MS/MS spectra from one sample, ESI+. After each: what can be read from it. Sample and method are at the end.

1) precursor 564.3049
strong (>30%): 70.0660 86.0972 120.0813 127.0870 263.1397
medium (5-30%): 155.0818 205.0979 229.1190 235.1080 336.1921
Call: Tentative composition C27H42N5O8+. tR 10.4 min.
Peak formulas, by exact mass: 336.1921 C17H26N3O4+; 263.1397 C14H19N2O3+; 235.1080 C12H15N2O3+; 229.1190 C10H17N2O4+; 205.0979 C11H13N2O2+; 155.0818 C7H11N2O2+; 127.0870 C6H11N2O+; 120.0813 C8H10N+; 86.0972 C5H12N+; 70.0660 C4H8N+

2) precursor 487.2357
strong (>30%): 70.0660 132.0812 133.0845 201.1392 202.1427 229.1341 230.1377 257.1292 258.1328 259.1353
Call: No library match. No confident formula. Fragments with one fitting formula: 132.0812 C9H10N+. tR 10.6 min.

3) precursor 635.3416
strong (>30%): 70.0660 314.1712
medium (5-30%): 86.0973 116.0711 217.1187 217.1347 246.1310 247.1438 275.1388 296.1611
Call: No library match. No confident formula. Fragments with one fitting formula: 116.0711 C5H10NO2+. tR 10.3 min.

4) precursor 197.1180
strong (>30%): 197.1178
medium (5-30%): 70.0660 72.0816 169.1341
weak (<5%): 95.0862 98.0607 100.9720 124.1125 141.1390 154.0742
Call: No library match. No confident formula. Fragments with one fitting formula: 124.1125 C8H14N+, 95.0862 C7H11+. tR 10.6 min.

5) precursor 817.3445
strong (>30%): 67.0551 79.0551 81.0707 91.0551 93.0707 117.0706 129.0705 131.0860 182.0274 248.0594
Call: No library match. No confident formula. Fragments with one fitting formula: 131.0860 C10H11+, 129.0705 C10H9+, 117.0706 C9H9+, 93.0707 C7H9+, 91.0551 C7H7+. tR 10.5 min.

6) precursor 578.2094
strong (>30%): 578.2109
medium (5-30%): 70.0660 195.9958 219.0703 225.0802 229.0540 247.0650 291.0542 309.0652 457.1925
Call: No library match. No confident formula. tR 10.7 min.

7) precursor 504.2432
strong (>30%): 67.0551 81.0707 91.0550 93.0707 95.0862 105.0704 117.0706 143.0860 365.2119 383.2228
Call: Tentative composition C27H38NO6S+. tR 10.5 min.
Peak formulas, by exact mass: 383.2228 C24H31O4+; 365.2119 C24H29O3+; 143.0860 C11H11+; 117.0706 C9H9+; 105.0704 C8H9+; 95.0862 C7H11+; 93.0707 C7H9+; 91.0550 C7H7+; 81.0707 C6H9+; 67.0551 C5H7+

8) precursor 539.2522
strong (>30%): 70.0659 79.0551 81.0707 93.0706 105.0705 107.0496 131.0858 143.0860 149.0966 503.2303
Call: Ion C27H40NO8S+, likely [M+H]+ of C27H39NO8S; structure open. What was isolated is the M+1 isotope of that ion. tR 10.7 min.

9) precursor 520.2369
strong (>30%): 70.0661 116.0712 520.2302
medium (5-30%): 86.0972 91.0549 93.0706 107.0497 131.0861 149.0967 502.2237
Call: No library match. No confident formula. Fragments with one fitting formula: 149.0967 C10H13O+, 131.0861 C10H11+, 116.0712 C5H10NO2+, 107.0497 C7H7O+, 93.0706 C7H9+, 91.0549 C7H7+, 86.0972 C5H12N+. tR 10.7 min.

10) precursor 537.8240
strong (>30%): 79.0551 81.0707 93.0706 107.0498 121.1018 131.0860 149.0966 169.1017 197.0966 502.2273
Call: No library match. No confident formula. Fragments with one fitting formula: 169.1017 C13H13+, 149.0966 C10H13O+, 131.0860 C10H11+, 121.1018 C9H13+, 107.0498 C7H7O+, 93.0706 C7H9+. tR 10.7 min.

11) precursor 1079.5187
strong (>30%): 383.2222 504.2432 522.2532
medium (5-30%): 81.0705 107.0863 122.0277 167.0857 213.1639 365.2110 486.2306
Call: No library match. No confident formula. Fragments with one fitting formula: 107.0863 C8H11+, 81.0705 C6H9+. tR 10.7 min.

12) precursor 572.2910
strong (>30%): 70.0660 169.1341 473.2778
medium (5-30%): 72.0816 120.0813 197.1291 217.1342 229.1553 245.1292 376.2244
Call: Tentative composition C29H42N5O5S+. tR 10.7 min.
Peak formulas, by exact mass: 473.2778 C25H37N4O5+; 376.2244 C20H30N3O4+; 245.1292 C14H17N2O2+; 229.1553 C11H21N2O3+; 217.1342 C13H17N2O+; 197.1291 C10H17N2O2+; 169.1341 C9H17N2O+; 120.0813 C8H10N+; 72.0816 C4H10N+; 70.0660 C4H8N+

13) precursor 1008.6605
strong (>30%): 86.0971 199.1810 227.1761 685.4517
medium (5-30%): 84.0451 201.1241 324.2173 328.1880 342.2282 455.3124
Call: Ion C51H90N7O13+, likely [M+H]+ of C51H89N7O13; structure open. Class: Peptidomimetics. tR 10.5 min.
Candidates for C51H89N7O13 [M+H]+, with the chance of each: Surfactin A, CC(C)CCCCCCCC1CC(=O)NC(CCC(=O)O)C(=O)NC(CC(C)C)C(=O)NC(CC(C)C)C(=O)NC(C(C)C)C(=O)NC(CC(=O)O)C(=O)NC(CC(C)C)C(=O)NC(CC(C)C)C(=O)O1: 0.30; CCC(C)CCCCCCC1CC(=O)NC(CCC(=O)O)C(=O)NC(CC(C)C)C(=O)NC(CC(C)C)C(=O)NC(C(C)C)C(=O)NC(CC(=O)O)C(=O)NC(CC(C)C)C(=O)NC(C(C)CC)C(=O)O1: 0.16; CCC(C)CCCCCCC1CC(=O)NC(CCC(=O)O)C(=O)NC(CC(C)C)C(=O)NC(CC(C)C)C(=O)NC(C(C)C)C(=O)NC(CC(=O)O)C(=O)NC(CC(C)C)C(=O)NC(CC(C)C)C(=O)O1: 0.16; CCC(C)C1NC(=O)C(CC(C)C)NC(=O)C(CC(=O)O)NC(=O)C(C(C)C)NC(=O)C(CC(C)C)NC(=O)C(CC(C)C)NC(=O)C(CCC(=O)O)NC(=O)CC(CCCCCCCC(C)C)OC1=O: 0.13; none of these: 0.25
Peak formulas, by exact mass: 455.3124 C24H43N2O6+; 342.2282 C18H32NO5+; 328.1880 C15H26N3O5+; 324.2173 C18H30NO4+; 227.1761 C12H23N2O2+; 201.1241 C9H17N2O3+; 199.1810 C11H23N2O+; 86.0971 C5H12N+; 84.0451 C4H6NO+

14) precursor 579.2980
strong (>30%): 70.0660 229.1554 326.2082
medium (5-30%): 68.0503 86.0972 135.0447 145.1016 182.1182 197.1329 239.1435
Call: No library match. No confident formula. Fragments with one fitting formula: 145.1016 C11H13+, 86.0972 C5H12N+. tR 10.5 min.

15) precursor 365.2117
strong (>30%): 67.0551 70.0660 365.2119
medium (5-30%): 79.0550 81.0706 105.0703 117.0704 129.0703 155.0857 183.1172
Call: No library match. No confident formula. Fragments with one fitting formula: 155.0857 C12H11+, 129.0703 C10H9+, 117.0704 C9H9+, 105.0703 C8H9+, 81.0706 C6H9+, 79.0550 C6H7+. tR 10.6 min.

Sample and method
Organism: Bacillus amyloliquefaciens
Instrument: Q Exactive
Preparation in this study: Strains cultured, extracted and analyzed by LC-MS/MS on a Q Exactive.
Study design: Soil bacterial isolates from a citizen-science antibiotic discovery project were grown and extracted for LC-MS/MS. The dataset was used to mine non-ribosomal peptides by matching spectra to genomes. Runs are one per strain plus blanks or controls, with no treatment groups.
Strain: GZYCT-4
Study: Tiny Earth JGI strains Batch 1
